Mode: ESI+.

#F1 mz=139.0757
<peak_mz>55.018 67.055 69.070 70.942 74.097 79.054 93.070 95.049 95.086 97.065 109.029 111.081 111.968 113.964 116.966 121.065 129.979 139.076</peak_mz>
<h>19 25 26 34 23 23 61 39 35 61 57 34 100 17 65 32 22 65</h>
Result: Precursor loses CO to 111.081, C2H2O to 97.065, CO2 to 95.086, CH2O2 to 93.070. Composition C8H11O2+; not identified further. A better scan would help confirm this. tR 31 s.

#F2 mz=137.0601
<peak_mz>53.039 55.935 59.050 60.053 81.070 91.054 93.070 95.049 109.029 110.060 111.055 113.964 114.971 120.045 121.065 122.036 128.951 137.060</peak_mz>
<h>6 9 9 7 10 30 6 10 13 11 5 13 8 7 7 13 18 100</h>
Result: Precursor loses C2H4 to 109.029, C2H2O to 95.049, CO2 to 93.070, CH2O2 to 91.054. Small ions: 109.029 C6H5O2+, 95.049 C6H7O+, 91.054 C7H7+, 81.070 C6H9+, 59.050 C3H7O+. Possible markers: 91.054 (benzyl or tropylium). No confident formula. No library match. tR 34 s.

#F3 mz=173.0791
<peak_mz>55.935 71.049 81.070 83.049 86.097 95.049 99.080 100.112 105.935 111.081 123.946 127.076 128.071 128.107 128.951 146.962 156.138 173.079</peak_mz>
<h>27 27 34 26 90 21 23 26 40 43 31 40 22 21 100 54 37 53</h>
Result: Likely inorganic or metal-containing ion. A better scan would help confirm this. tR 26 s.

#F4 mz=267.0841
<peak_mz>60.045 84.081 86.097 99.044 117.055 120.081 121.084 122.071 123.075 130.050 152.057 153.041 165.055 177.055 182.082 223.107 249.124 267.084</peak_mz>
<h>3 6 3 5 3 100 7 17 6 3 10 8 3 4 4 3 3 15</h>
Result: Small ions: 122.071 C6H8N3+, 120.081 C8H10N+, 84.081 C5H10N+. Possible markers: 120.081 (phenylalanine immonium). No confident formula. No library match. tR 27 s.

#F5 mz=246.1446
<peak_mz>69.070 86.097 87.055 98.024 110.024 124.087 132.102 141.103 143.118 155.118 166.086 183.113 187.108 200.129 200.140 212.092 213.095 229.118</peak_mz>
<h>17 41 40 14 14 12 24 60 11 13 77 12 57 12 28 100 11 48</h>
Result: Precursor loses NH3 to 229.118, CH2O2 to 200.140. C10H20N3O4+; most likely C10H19N3O4 as [M+H]+. No structure assigned. Likely class: Carboxylic acids and derivatives. tR 31 s.
Ranked candidates for C10H19N3O4 [M+H]+: Asparaginyl-Isoleucine, CCC(C)C(NC(=O)C(N)CC(N)=O)C(=O)O: 18% | Asn-Leu, CC(C)CC(NC(=O)C(N)CC(N)=O)C(=O)O: 4% | something else: 78%

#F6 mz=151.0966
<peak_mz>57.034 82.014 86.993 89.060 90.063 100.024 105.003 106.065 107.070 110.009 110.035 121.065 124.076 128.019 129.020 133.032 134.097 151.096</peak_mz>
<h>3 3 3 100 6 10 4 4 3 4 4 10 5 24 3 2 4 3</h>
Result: [M+H]+ of C6H14O4, probably Triethylene glycol, OCCOCCOCCO. Likely class: Organooxygen compounds. tR 24 s.
Ranked candidates for C6H14O4 [M+H]+: Triethylene glycol, OCCOCCOCCO: 77% | something else: 23%

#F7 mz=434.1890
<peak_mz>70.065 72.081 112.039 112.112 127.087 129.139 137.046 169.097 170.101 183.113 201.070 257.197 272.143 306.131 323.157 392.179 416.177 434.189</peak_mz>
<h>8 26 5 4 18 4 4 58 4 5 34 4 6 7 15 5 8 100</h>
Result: C17H32N5O4S2+; most likely C17H31N5O4S2 as [M+H]+. No structure assigned. Likely class: Carboxylic acids and derivatives. tR 24 s.

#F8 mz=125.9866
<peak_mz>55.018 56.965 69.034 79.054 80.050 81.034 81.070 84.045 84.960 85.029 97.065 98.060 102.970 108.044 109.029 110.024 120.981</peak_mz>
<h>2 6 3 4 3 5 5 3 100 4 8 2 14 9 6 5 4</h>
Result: Probably not a sample metabolite as such: calcium adduct ion, CaC3H4NO2+. tR 26 s.

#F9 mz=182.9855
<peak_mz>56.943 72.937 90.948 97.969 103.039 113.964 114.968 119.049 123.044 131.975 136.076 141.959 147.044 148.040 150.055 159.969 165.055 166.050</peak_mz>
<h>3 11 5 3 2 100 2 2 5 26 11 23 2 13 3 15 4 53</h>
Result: Likely inorganic or metal-containing ion. tR 25 s.

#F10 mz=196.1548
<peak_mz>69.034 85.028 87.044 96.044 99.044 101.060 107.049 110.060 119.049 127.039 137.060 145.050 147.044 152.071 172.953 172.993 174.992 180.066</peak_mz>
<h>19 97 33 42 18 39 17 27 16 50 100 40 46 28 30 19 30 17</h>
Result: No confident formula. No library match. tR 24 s.

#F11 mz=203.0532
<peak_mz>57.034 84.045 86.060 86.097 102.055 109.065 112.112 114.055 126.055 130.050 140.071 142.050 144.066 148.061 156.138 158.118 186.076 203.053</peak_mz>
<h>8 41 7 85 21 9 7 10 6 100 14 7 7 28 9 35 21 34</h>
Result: Small ions: 130.050 C5H8NO3+, 126.055 C6H8NO2+, 84.045 C4H6NO+, 57.034 C3H5O+. Possible markers: 84.045 (glutamate or glutamine fragment). No confident formula. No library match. tR 27 s.

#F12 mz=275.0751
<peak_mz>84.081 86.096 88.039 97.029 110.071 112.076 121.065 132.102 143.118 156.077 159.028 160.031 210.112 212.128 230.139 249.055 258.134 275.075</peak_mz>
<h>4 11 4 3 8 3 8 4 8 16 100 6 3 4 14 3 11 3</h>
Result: Tentatively Deoxyinosine, O=c1[nH]cnc2c1ncn2C1CC(O)C(CO)O1 (C10H12N4O4, [M+Na]+). tR 25 s.
Ranked candidates for C10H12N4O4 [M+Na]+: Deoxyinosine, O=c1[nH]cnc2c1ncn2C1CC(O)C(CO)O1: 68% | something else: 32%

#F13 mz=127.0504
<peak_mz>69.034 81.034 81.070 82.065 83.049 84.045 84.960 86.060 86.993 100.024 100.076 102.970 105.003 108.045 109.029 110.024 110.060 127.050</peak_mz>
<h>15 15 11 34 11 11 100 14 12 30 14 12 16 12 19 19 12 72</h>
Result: Precursor loses NH3 to 110.024, HNCO to 84.045. Composition C5H7N2O2+; not identified further. Much of the strong signal is not assigned to this ion. tR 26 s.

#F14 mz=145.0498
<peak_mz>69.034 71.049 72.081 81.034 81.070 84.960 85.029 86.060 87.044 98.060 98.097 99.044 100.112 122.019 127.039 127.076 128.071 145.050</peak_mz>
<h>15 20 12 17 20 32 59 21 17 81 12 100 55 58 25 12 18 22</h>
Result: Precursor loses H2O to 127.039, CH2O2 to 99.044, C2H4O2 to 85.029, C2H2O3 to 71.049. Small ions: 127.039 C6H7O3+, 99.044 C5H7O2+, 85.029 C4H5O2+, 81.034 C5H5O+, 71.049 C4H7O+. No confident formula. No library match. tR 28 s.

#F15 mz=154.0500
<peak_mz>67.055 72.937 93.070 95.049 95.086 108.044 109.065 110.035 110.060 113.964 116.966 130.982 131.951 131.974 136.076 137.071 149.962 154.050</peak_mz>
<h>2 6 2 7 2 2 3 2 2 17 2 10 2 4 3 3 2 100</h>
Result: Best ion formula, uncertain: C7H8NO3+. tR 26 s.

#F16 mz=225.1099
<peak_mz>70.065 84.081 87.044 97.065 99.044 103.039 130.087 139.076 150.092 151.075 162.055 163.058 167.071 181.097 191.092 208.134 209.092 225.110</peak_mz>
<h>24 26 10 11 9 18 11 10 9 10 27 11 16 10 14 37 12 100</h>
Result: Small ions: 167.071 C9H11O3+, 103.039 C4H7O3+, 97.065 C6H9O+, 84.081 C5H10N+, 70.065 C4H8N+. Possible markers: 84.081 (lysine or pipecolate immonium), 70.065 (proline immonium). No confident formula. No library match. tR 31 s.

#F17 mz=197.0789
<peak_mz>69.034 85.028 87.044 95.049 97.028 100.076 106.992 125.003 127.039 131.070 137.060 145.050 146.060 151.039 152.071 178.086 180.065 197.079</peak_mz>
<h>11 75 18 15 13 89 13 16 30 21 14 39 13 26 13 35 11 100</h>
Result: Small ions: 145.050 C6H9O4+, 131.070 C6H11O3+, 127.039 C6H7O3+, 87.044 C4H7O2+, 85.028 C4H5O2+. No confident formula. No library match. tR 30 s.

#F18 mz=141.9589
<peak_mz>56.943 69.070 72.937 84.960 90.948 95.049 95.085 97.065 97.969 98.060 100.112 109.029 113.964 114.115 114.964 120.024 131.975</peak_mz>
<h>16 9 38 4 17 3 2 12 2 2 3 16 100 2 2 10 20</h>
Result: Likely inorganic or metal-containing ion. tR 28 s.

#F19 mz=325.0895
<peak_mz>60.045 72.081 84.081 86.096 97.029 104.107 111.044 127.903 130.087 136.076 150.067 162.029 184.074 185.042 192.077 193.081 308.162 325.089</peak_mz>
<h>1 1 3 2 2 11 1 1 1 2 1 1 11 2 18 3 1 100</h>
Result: Small ions: 136.076 C8H10NO+, 104.107 C5H14NO+, 97.029 C5H5O2+, 86.096 C5H12N+, 84.081 C5H10N+. Possible markers: 104.107 (choline), 84.081 (lysine or pipecolate immonium). No confident formula. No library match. tR 29 s.

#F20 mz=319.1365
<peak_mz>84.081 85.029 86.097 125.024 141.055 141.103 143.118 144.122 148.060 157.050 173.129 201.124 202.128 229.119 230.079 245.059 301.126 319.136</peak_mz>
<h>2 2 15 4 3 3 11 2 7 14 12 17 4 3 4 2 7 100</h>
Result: Precursor loses H2O to 301.126. Small ions: 173.129 C8H17N2O2+, 148.060 C5H10NO4+, 143.118 C7H15N2O+, 125.024 C6H5O3+, 86.097 C5H12N+. Possible markers: 86.097 (leucine or isoleucine immonium). No confident formula. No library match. tR 34 s.

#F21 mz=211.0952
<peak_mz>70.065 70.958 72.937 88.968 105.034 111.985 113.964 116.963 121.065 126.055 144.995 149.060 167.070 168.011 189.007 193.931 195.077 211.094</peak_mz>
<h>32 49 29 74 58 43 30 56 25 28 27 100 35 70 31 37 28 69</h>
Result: Small ions: 167.070 C9H11O3+, 121.065 C8H9O+, 70.065 C4H8N+. Possible markers: 70.065 (proline immonium). No confident formula. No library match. tR 28 s.

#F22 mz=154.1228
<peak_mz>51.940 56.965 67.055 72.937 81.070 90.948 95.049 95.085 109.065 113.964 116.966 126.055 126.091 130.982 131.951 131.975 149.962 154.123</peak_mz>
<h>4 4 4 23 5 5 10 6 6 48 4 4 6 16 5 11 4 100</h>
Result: Precursor loses C2H4 to 126.091, C2H7N to 109.065, C3H9N to 95.049. Best ion formula, uncertain: C9H16NO+. A better scan would help confirm this. tR 29 s.

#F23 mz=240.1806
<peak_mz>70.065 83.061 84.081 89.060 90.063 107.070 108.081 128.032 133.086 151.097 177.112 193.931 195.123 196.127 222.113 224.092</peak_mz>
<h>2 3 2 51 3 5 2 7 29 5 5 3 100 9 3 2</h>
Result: Precursor loses C2H7N to 195.123. [M+NH4]+ of C10H22O5, probably 3,6,9,12-Tetraoxatetradecan-1-ol, CCOCCOCCOCCOCCO. Likely class: Organooxygen compounds. tR 34 s.
Ranked candidates for C10H22O5 [M+NH4]+: 3,6,9,12-Tetraoxatetradecan-1-ol, CCOCCOCCOCCOCCO: 72% | something else: 28%

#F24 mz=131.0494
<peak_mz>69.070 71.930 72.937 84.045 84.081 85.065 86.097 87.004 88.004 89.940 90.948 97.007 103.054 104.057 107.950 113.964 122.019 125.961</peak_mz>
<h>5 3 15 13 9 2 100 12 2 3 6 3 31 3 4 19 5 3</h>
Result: Precursor loses CO to 103.054. Small ions: 103.054 C8H7+, 84.081 C5H10N+. No confident formula. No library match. tR 32 s.

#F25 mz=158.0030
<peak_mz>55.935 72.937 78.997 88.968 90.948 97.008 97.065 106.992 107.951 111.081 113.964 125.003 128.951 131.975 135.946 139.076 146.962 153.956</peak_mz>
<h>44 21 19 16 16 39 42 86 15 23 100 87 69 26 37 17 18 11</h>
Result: Probably not a sample metabolite as such: iron adduct ion, FeC5H10O2+. tR 29 s.

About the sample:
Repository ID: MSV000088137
